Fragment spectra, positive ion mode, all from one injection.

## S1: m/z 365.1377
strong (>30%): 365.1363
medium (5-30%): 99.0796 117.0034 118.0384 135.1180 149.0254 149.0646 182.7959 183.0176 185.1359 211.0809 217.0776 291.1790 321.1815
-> Ion formula probably C20H22NaO5+. This scan alone may not settle the call. tR 242 s.

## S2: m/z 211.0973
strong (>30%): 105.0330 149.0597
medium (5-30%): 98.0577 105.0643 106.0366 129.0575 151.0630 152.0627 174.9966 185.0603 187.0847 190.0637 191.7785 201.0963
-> [M+H]+ of C11H14O4; best candidate, uncertain: 2-(2-Hydroxyethoxy)ethyl benzoate, O=C(OCCOCCO)c1ccccc1. Class: Benzene and substituted derivatives. This scan alone may not settle the call. tR 243 s.
Ranked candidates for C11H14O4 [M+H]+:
  2-(2-Hydroxyethoxy)ethyl benzoate, O=C(OCCOCCO)c1ccccc1 66%
  none of these 34%

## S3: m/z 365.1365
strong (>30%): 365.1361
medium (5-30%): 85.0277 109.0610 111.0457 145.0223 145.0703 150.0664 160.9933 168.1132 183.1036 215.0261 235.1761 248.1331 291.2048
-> Ion formula probably C20H22NaO5+. This scan alone may not settle the call. tR 243 s.

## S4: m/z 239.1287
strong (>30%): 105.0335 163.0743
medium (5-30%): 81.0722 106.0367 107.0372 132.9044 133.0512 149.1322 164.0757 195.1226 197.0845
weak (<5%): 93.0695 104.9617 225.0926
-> Ion formula C13H19O4+; adduct and structure open. This scan alone may not settle the call. tR 243 s.

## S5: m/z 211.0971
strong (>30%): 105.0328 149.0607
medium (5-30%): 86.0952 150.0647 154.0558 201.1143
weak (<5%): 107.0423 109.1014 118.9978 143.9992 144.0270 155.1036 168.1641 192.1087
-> Likely formula C11H14O4 ([M+H]+, ion C11H15O4+). This scan alone may not settle the call. tR 244 s.
Ranked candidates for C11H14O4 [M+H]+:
  2-(2-Hydroxyethoxy)ethyl benzoate, O=C(OCCOCCO)c1ccccc1 35%
  2-(methoxymethoxy)ethyl benzoate, COCOCCOC(=O)c1ccccc1 3%
  none of these 62%

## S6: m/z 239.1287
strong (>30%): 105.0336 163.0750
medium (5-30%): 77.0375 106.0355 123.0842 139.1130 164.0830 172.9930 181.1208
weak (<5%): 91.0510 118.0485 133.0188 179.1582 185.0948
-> Likely formula C13H18O4 ([M+H]+, ion C13H19O4+). This scan alone may not settle the call. tR 244 s.
Ranked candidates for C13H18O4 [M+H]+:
  1-(2-hydroxypropoxy)propan-2-yl benzoate, CC(O)COCC(C)OC(=O)c1ccccc1 30%
  3-(3-hydroxypropoxy)propyl benzoate, O=C(OCCCOCCCO)c1ccccc1 11%
  2-(2-hydroxypropoxy)propyl benzoate, CC(O)COC(C)COC(=O)c1ccccc1 5%
  1-(1-hydroxypropan-2-yloxy)propan-2-yl benzoate, CC(CO)OCC(C)OC(=O)c1ccccc1 5%
  2-(1-hydroxypropan-2-yloxy)propyl benzoate, CC(CO)OC(C)COC(=O)c1ccccc1 3%
  none of these 46%

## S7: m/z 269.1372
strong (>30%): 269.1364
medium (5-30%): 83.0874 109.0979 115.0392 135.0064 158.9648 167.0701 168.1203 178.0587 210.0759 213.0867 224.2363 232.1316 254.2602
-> By mass alone: 115.0392 C5H7O3+. tR 245 s.

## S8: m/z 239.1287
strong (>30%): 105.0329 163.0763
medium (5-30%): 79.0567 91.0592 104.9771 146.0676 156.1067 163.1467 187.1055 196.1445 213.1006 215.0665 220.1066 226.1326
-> Main product ions: 163.0763 C10H11O2+, 105.0329 C7H5O+. Ion formula probably C13H19O4+. Class: Benzene and substituted derivatives. tR 245 s.

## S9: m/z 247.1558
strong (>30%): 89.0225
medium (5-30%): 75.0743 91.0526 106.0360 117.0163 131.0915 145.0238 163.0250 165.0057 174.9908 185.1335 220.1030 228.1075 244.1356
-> Ion formula probably C12H23O5+. This scan alone may not settle the call. tR 245 s.

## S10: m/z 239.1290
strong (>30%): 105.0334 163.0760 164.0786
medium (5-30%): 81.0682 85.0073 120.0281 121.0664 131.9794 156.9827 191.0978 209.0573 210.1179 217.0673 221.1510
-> Likely formula C13H18O4 ([M+H]+, ion C13H19O4+). Class: Benzene and substituted derivatives. This scan alone may not settle the call. tR 246 s.
Ranked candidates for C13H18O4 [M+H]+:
  1-(2-hydroxypropoxy)propan-2-yl benzoate, CC(O)COCC(C)OC(=O)c1ccccc1 17%
  1-(1-hydroxypropan-2-yloxy)propan-2-yl benzoate, CC(CO)OCC(C)OC(=O)c1ccccc1 8%
  2-(2-hydroxypropoxy)propyl benzoate, CC(O)COC(C)COC(=O)c1ccccc1 8%
  3-(3-hydroxypropoxy)propyl benzoate, O=C(OCCCOCCCO)c1ccccc1 5%
  2-(1-hydroxypropan-2-yloxy)propyl benzoate, CC(CO)OC(C)COC(=O)c1ccccc1 4%
  none of these 58%

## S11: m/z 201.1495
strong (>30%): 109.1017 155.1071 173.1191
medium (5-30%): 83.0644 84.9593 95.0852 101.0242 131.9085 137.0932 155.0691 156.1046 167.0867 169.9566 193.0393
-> Losses from the precursor: C2H4 to 173.1191, C2H6O to 155.1071. Fragments: 155.1071 C9H15O2+, 109.1017 C8H13+, 101.0242 C4H5O3+, 95.0852 C7H11+. Likely formula C11H20O3 ([M+H]+, ion C11H21O3+). tR 247 s.

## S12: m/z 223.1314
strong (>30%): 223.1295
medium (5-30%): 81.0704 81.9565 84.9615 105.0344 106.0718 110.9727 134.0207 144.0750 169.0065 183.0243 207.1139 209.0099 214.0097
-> Ion formula probably C11H20NaO3+. This ion alone may not settle the call. Some main peaks are unassigned, so the spectrum may be mixed. tR 248 s.

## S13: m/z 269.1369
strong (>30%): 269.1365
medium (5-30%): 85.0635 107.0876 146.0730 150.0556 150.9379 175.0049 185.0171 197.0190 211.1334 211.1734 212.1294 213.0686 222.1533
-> Ion formula probably C12H22NaO5+. This ion alone may not settle the call. tR 248 s.

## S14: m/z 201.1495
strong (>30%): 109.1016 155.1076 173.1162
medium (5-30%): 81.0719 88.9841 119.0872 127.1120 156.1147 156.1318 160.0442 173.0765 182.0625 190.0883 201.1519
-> Losses from the precursor: C2H6O to 155.1076. Likely formula C11H20O3 ([M+H]+, ion C11H21O3+). This scan alone may not settle the call. tR 248 s.

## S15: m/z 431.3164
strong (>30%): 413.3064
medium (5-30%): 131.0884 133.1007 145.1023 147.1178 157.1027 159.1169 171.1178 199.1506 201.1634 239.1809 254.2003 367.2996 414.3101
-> Losses from the precursor: H2O to 413.3064, CH2O2 + H2O to 367.2996. Main product ions: 413.3064 C27H41O3+, 367.2996 C26H39O+, 159.1169 C12H15+, 145.1023 C11H13+. Likely formula C27H46O6 ([M+H-2H2O]+, ion C27H43O4+). Class: Steroids and steroid derivatives. tR 250 s.
Ranked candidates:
  CC(CCCC(C)(O)C(=O)O)C1CCC2C3C(O)CC4CC(O)CCC4(C)C3CC(O)C12C as [M+H-2H2O]+ 12%
  CC(=CCCC(C)C1CCC2C3C(O)CC4CC(O)CCC4(C)C3CC(O)C12C)C(=O)O as [M+H-H2O]+ 4%
  CC(CCC(O)C(C)C(=O)O)C1CCC2C3C(O)CC4CC(O)CCC4(C)C3CC(O)C12C as [M+H-2H2O]+ 3%
  none of these 81%

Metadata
Source: Homo sapiens
Mass spectrometer: maXis
Material: stool
Extract: ethanol extraction
Recent antibiotic use: <1 week
Clinical group: rotavirus vaccine non-responder
Title: CMI - UVA Fecal Metabolomics 10.11.2018
Tags: CMI, GNPS, Fecal, Metabolomics
